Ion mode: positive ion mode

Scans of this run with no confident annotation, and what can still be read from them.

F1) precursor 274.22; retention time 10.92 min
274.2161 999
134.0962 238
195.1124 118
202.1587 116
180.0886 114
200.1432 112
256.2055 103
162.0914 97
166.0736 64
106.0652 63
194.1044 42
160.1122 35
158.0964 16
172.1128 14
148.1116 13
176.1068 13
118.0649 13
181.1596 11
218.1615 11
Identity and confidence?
No formula scored well. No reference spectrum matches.

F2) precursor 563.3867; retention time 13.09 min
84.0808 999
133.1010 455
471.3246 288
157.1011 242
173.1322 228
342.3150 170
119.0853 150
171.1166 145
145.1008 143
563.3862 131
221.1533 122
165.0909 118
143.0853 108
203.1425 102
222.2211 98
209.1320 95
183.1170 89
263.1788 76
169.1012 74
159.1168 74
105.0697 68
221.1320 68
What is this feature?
Small ions: 173.1322 C13H17+, 171.1166 C13H15+, 169.1012 C13H13+, 165.0909 C10H13O2+, 159.1168 C12H15+, 157.1011 C12H13+, 143.0853 C11H11+, 119.0853 C9H11+, 105.0697 C8H9+, 84.0808 C5H10N+. Often a marker: 84.0808 (lysine or pipecolate immonium); isomers are possible. No formula scored well. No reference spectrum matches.

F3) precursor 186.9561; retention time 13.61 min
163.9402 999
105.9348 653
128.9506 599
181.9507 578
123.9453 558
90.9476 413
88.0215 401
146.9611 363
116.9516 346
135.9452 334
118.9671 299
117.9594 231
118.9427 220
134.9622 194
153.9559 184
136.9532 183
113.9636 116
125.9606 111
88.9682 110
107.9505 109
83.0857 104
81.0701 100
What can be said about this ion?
Likely inorganic or metal-containing ion. Estimated probability 0.80.

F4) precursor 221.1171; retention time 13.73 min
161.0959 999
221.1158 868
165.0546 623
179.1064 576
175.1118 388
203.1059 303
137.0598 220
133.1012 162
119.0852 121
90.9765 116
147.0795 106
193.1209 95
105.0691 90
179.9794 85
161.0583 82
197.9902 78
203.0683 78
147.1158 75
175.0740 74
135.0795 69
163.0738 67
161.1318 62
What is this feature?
Small ions: 161.1318 C12H17+, 137.0598 C8H9O2+, 119.0852 C9H11+. No formula scored well. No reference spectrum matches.

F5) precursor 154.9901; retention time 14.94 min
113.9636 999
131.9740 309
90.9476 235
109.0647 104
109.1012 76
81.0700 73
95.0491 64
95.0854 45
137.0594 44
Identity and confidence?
Probably not a sample metabolite as such: iron adduct ion, FeC4H7N2O+. Estimated probability 0.92.

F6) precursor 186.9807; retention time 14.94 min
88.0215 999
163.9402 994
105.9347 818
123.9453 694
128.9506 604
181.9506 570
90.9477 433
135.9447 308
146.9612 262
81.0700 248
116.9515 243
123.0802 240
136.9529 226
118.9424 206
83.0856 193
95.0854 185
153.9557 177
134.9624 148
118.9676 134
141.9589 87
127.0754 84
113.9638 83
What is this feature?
Likely inorganic or metal-containing ion. Estimated probability 0.80.

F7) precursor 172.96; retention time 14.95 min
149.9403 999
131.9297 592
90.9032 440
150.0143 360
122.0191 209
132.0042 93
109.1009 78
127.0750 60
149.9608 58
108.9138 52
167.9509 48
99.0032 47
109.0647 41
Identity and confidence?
Likely inorganic or metal-containing ion. Estimated probability 0.80.

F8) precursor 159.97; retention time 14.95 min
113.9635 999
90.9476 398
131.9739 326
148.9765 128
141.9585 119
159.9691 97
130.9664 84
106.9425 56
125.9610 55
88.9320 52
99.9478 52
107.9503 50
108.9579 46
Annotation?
Likely inorganic or metal-containing ion. Estimated probability 0.80.

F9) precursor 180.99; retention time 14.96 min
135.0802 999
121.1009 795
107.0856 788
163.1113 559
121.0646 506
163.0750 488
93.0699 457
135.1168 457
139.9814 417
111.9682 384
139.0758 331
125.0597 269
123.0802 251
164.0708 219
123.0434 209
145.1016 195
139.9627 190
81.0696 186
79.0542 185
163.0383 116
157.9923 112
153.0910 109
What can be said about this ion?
No formula scored well. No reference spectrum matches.
